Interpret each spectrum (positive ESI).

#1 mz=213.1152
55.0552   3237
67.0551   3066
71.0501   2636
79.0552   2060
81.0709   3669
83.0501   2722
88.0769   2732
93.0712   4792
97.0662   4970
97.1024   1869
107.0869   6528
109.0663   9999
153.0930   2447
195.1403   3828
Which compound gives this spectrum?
Losses from the precursor: C2H4O2 to 153.0930. Low-mass fragments fit 81.0709 C6H9+, 79.0552 C6H7+, 67.0551 C5H7+, 55.0552 C4H7+. Eluted at 4.2 min.

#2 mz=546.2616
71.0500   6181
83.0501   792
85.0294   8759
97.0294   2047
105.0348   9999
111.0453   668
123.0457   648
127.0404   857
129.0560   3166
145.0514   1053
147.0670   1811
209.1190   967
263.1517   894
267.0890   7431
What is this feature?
Low-mass fragments fit 97.0294 C5H5O2+, 85.0294 C4H5O2+, 83.0501 C5H7O+, 71.0500 C4H7O+. Eluted at 4.7 min.

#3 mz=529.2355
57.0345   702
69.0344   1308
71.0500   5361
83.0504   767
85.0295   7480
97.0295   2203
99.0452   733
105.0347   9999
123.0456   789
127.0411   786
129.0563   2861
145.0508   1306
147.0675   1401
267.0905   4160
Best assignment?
Low-mass fragments fit 99.0452 C5H7O2+, 97.0295 C5H5O2+, 85.0295 C4H5O2+, 83.0504 C5H7O+, 71.0500 C4H7O+, 69.0344 C4H5O+, 57.0345 C3H5O+. Eluted at 4.7 min.

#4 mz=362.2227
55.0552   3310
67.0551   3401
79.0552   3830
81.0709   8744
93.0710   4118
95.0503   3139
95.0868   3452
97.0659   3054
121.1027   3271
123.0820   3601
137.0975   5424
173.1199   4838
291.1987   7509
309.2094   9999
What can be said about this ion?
Low-mass fragments fit 97.0659 C6H9O+, 95.0503 C6H7O+, 93.0710 C7H9+, 81.0709 C6H9+, 79.0552 C6H7+, 67.0551 C5H7+, 55.0552 C4H7+. Formula candidates: C21H33NO2P+, score 0.12. Eluted at 4.7 min.

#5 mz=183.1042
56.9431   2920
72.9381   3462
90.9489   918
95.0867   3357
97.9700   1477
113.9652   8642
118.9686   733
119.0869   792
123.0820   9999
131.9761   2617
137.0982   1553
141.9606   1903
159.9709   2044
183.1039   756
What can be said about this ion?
Losses from the precursor: CH2O2 to 137.0982, C2H4O2 to 123.0820. Low-mass fragments fit 95.0867 C7H11+. Eluted at 5.5 min.

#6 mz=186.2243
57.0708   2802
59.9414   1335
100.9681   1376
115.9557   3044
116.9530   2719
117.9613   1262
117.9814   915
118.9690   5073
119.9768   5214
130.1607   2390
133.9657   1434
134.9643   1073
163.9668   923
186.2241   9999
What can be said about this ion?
Losses from the precursor: C4H8 to 130.1607. Low-mass fragments fit 57.0708 C4H9+. Eluted at 6.1 min.

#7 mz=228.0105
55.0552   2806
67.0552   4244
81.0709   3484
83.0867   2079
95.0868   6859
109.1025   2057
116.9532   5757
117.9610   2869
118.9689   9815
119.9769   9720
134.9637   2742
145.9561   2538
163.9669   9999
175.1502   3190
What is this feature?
Reads as inorganic or metal-containing ion. Eluted at 6.3 min.

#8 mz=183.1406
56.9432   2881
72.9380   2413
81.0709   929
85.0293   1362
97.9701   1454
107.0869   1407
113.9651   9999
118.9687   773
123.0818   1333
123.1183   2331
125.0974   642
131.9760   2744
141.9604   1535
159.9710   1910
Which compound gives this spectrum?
Best ion formula, uncertain: C11H19O2+. Some main peaks are unassigned, so the spectrum may be mixed. Eluted at 6.4 min.

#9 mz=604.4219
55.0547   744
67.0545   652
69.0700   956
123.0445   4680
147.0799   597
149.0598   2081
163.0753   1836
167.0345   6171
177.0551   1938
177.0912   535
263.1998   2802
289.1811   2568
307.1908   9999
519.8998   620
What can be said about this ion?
[M+NH4]+ of C35H54O7; a weak lead is Integracin B, CCCC(O)CCCCCCCc1cc(O)cc(O)c1C(=O)OC(CCC)CCCCCCCc1cc(O)cc(O)c1 or something close to it. Class: Benzene and substituted derivatives. Eluted at 8.2 min.
Peak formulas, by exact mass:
307.1908 C18H27O4+
289.1811 C18H25O3+
263.1998 C17H27O2+
177.0912 C11H13O2+
177.0551 C10H9O3+
167.0345 C8H7O4+
163.0753 C10H11O2+
149.0598 C9H9O2+
147.0799 C10H11O+
123.0445 C7H7O2+
69.0700 C5H9+
67.0545 C5H7+
55.0547 C4H7+
Possible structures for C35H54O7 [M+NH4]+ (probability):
Integracin B, CCCC(O)CCCCCCCc1cc(O)cc(O)c1C(=O)OC(CCC)CCCCCCCc1cc(O)cc(O)c1 65%
other 35%

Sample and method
Sample origin: Mus musculus
MS platform: Q Exactive
Data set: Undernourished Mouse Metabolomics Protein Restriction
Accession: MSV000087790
